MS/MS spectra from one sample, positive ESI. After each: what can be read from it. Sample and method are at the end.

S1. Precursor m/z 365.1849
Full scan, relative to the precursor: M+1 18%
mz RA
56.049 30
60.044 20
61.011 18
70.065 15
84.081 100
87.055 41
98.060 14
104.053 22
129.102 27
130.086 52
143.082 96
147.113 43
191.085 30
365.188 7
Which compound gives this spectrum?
Tentatively Ser-Met-Lys, CSCCC(NC(=O)C(N)CO)C(=O)NC(CCCCN)C(=O)O or a related isomer (C14H28N4O5S, [M+H]+). Retention 742 s. CE 50.
Structure candidates for C14H28N4O5S [M+H]+, most likely first: Ser-Met-Lys, CSCCC(NC(=O)C(N)CO)C(=O)NC(CCCCN)C(=O)O (0.62); not listed (0.38)

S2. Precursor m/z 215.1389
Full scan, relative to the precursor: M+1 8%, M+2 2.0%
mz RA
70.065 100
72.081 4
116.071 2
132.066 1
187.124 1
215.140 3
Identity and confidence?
[M+H]+ of C10H18N2O3; probably H-Pro-Val-OH, CC(C)C(NC(=O)C1CCCN1)C(=O)O or a near isomer. Class: Carboxylic acids and derivatives. Retention 742 s. CE 50.
Structure candidates for C10H18N2O3 [M+H]+, most likely first: H-Pro-Val-OH, CC(C)C(NC(=O)C1CCCN1)C(=O)O (0.78); not listed (0.22)

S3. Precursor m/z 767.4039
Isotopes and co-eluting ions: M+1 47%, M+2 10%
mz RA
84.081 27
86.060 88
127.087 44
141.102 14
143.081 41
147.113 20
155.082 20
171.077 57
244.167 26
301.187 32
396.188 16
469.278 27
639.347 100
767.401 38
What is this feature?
Tentative composition C33H55N10O11+. Retention 743 s. CE 50.

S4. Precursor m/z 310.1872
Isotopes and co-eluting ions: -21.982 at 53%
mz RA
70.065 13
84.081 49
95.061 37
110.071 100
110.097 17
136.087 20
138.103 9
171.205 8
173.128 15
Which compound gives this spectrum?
Tentative composition C14H24N5O3+. Retention 744 s. CE 50.
Structure candidates for C14H25N5O4 [M+H-H2O]+, most likely first: NC(CCCCNCCNC(Cc1cnc[nH]1)C(=O)O)C(=O)O (in silico) (0.08); NCCCCC(NCCNC(Cc1cnc[nH]1)C(=O)O)C(=O)O (in silico) (0.03); not listed (0.89)

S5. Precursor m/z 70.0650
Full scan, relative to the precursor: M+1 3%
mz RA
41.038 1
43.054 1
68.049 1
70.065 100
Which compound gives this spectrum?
Ion formula C4H8N+; adduct and structure open. May be an in-source fragment. Retention 744 s. CE 50.

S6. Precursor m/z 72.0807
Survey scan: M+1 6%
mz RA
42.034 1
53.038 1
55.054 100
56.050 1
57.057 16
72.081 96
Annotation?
Ion formula C4H10N+; adduct and structure open. May be an in-source fragment. Retention 744 s. CE 50.

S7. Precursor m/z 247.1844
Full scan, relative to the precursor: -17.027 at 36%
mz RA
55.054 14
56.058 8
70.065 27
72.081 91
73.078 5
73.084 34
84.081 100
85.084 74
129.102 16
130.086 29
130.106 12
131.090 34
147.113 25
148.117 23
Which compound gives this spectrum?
Ion C11H24N3O3+, likely [M+H]+ of C11H23N3O3; structure open. What was isolated is the M+1 isotope of that ion. Retention 744 s. CE 50.

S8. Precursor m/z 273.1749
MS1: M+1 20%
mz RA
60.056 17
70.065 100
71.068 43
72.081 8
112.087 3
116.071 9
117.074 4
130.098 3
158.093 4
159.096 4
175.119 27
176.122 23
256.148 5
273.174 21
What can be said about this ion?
Ion C11H22N5O3+, likely [M+H]+ of C11H21N5O3; structure open. What was isolated is the M+1 isotope of that ion. Retention 745 s. CE 50.

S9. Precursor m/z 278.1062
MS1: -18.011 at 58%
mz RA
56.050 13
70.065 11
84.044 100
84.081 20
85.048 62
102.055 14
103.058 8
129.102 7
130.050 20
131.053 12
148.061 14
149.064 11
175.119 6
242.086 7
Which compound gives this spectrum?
Likely .gamma.-Glutamyl-L-glutamic Acid, NC(CCC(=O)NC(CCC(=O)O)C(=O)O)C(=O)O (C10H16N2O7, [M+H]+). What was isolated is the M+1 isotope of that ion. Retention 745 s. CE 50.

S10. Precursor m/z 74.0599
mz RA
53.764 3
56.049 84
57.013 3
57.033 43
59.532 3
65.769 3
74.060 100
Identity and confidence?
Ion C3H8NO+, likely [M+H]+ of C3H7NO; structure open. Retention 745 s. CE 50.
Structure candidates for C3H7NO [M+H]+, most likely first: Propanamide, CCC(N)=O (0.35); 2-aminoprop-2-en-1-ol, C=C(N)CO (0.13); Aminoacetone, CC(=O)CN (0.09); N-Methylacetamide, CNC(C)=O (0.08); not listed (0.35)

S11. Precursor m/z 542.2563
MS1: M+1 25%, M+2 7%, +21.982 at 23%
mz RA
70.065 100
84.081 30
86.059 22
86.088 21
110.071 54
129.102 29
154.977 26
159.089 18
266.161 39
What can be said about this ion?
Tentative composition C22H36N7O9+. This spectrum alone may not be enough to confirm it. Retention 745 s. CE 50.

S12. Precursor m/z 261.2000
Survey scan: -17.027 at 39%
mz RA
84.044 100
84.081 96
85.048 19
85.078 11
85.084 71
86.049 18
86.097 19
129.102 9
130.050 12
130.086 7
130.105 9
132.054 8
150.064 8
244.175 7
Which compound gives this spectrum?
Tentatively H-Lys-Leu-OH, CC(C)CC(NC(=O)C(N)CCCCN)C(=O)O or a related isomer (C12H25N3O3, [M+H]+). Class: Carboxylic acids and derivatives. What was isolated is the M+1 isotope of that ion. Retention 745 s. CE 50.

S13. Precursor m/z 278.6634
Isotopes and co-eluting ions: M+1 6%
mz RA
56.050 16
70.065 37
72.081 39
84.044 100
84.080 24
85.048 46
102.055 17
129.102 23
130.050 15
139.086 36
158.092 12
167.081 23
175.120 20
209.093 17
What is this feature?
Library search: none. Formula: undetermined. By mass alone: 72.081 C4H10N+, 70.065 C4H8N+, 56.050 C3H6N+. Retention 746 s. CE 50.

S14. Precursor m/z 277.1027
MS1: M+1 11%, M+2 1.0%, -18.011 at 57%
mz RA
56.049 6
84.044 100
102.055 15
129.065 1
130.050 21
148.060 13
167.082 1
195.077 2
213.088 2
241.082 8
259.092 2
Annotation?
Tentatively Glu-glu, NC(CCC(=O)O)C(=O)NC(CCC(=O)O)C(=O)O or a related isomer (C10H16N2O7, [M+H]+). Class: Carboxylic acids and derivatives. Retention 746 s. CE 50.
Structure candidates for C10H16N2O7 [M+H]+, most likely first: Glu-glu, NC(CCC(=O)O)C(=O)NC(CCC(=O)O)C(=O)O (0.70); .gamma.-Glutamyl-L-glutamic Acid, NC(CCC(=O)NC(CCC(=O)O)C(=O)O)C(=O)O (0.07); not listed (0.23)

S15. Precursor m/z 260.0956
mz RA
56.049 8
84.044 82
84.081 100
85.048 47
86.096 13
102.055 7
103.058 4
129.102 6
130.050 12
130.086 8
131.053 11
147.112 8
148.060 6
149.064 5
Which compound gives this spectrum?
Ion formula C10H15N2O6+; adduct and structure open. What was isolated is the M+1 isotope of that ion. The spectrum may be mixed. Retention 746 s. CE 50.

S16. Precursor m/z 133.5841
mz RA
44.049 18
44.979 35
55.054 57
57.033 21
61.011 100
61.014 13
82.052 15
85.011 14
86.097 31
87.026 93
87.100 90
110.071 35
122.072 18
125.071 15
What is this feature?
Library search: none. Formula: undetermined. The spectrum may be mixed. Retention 746 s. CE 50.

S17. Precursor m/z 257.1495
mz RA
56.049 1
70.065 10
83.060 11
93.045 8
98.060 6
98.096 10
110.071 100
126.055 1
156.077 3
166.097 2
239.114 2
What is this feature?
Ion formula C12H21N2O4+; adduct and structure open. This scan alone may not settle the call. The spectrum may be mixed. Retention 747 s. CE 50.

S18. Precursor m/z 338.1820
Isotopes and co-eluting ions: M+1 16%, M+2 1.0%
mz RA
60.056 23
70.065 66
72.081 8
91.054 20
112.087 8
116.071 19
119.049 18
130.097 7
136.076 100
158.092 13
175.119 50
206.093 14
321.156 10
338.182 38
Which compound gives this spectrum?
[M+H]+ of C15H23N5O4; probably Kyotorphin, N=C(N)NCCCC(NC(=O)C(N)Cc1ccc(O)cc1)C(=O)O or a near isomer. Retention 747 s. CE 50.
Structure candidates for C15H23N5O4 [M+H]+, most likely first: Kyotorphin, N=C(N)NCCCC(NC(=O)C(N)Cc1ccc(O)cc1)C(=O)O (0.82); not listed (0.18)

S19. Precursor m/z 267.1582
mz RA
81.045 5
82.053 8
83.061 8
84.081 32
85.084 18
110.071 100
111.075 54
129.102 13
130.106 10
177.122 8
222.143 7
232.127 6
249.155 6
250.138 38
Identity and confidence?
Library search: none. Formula: undetermined. By mass alone: 129.102 C6H13N2O+, 110.071 C5H8N3+, 84.081 C5H10N+, 83.061 C4H7N2+, 81.045 C4H5N2+. The spectrum may be mixed. Retention 747 s. CE 50.

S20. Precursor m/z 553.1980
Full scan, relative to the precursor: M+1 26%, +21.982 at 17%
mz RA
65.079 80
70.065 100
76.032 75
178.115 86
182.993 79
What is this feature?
Tentative composition C20H33N4O14+. This ion alone may not settle the call. Retention 747 s. CE 50.

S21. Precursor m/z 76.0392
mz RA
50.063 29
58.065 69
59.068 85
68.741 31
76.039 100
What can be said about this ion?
Tentative composition C2H6NO2+. Much of the strong signal is not assigned to this ion. Retention 747 s. CE 50.

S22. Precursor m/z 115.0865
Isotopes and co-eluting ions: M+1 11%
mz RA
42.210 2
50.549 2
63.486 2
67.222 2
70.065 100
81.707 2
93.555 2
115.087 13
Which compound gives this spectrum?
Ion C5H11N2O+, likely [M+H]+ of C5H10N2O; structure open. Class: Carboxylic acids and derivatives. This scan alone may not settle the call. Retention 747 s. CE 50.
Structure candidates for C5H10N2O [M+H]+, most likely first: prolinamide, NC(=O)C1CCCN1 (0.29); not listed (0.71)

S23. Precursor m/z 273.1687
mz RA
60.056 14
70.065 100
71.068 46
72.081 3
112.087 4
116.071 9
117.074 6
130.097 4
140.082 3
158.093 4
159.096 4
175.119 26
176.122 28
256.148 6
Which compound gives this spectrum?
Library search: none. Formula: undetermined. By mass alone: 70.065 C4H8N+. The spectrum may be mixed. Retention 748 s. CE 50.

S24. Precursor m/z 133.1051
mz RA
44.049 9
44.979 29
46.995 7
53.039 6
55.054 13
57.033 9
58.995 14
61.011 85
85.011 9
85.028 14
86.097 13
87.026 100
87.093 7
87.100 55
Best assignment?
Ion formula C6H14NO2+; adduct and structure open. What was isolated is the M+1 isotope of that ion. The spectrum may be mixed. Retention 748 s. CE 50.

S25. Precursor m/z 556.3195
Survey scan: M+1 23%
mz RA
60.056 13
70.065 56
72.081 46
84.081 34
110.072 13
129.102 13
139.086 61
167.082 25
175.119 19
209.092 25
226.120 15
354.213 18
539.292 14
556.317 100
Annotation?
Ion C23H42N9O7+, likely [M+H]+ of C23H41N9O7; structure open. Retention 748 s. CE 50.

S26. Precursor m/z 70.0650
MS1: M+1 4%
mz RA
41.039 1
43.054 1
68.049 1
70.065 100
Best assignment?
Ion formula C4H8N+; adduct and structure open. Retention 749 s. CE 50.

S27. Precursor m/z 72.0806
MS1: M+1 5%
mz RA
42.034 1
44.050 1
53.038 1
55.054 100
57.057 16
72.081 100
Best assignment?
Ion formula C4H10N+; adduct and structure open. May be an in-source fragment. Retention 749 s. CE 50.

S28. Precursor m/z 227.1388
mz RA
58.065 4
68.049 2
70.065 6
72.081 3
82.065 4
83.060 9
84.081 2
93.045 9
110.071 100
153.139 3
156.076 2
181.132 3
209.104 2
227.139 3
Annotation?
Ion C11H19N2O3+, likely [M+H]+ of C11H18N2O3; structure open. The spectrum may be mixed. Retention 749 s. CE 50.

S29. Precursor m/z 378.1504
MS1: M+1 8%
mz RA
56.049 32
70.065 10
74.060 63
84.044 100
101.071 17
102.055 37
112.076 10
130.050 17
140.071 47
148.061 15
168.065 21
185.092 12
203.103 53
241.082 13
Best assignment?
Tentatively Thr-Glu-Glu, CC(O)C(N)C(=O)NC(CCC(=O)O)C(=O)NC(CCC(=O)O)C(=O)O or a related isomer (C14H23N3O9, [M+H]+). Retention 749 s. CE 50.
Structure candidates for C14H23N3O9 [M+H]+, most likely first: Thr-Glu-Glu, CC(O)C(N)C(=O)NC(CCC(=O)O)C(=O)NC(CCC(=O)O)C(=O)O (0.52); not listed (0.48)

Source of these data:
Species: Escherichia coli
Acquired on: Thermo Orbitrap Exploris 240
Sample metadata: dose: 4x MIC; strain: clinical isolate; material: culture supernatant; time: 2 h
Dataset: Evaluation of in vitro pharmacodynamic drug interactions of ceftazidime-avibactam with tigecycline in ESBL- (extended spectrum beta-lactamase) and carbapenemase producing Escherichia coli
